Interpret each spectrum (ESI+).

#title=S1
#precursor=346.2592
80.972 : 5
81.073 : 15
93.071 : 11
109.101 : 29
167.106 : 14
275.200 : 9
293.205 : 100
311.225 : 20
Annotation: Ion formula probably C18H36NO5+. Much of the strong signal is not assigned to this ion. Retention 23.8 min.

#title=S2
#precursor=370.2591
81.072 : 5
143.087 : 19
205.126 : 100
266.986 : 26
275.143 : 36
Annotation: Ion formula probably C20H36NO5+. Much of the strong signal is not assigned to this ion. Retention 23.8 min.

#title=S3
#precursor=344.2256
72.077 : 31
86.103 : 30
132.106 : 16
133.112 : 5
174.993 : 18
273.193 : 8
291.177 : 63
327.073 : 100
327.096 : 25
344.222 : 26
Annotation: Ion formula probably C17H31N2O5+. What was isolated is the M+1 isotope of that ion. Retention 23.8 min.

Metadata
Source given for the study: vinegar
MS platform: Agilent 5977B,  TripleTOF5600
Material: commercial vinegar
Dataset: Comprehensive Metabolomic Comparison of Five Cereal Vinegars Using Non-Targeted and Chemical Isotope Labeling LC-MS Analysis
Keywords: GC-MS, LC-MS
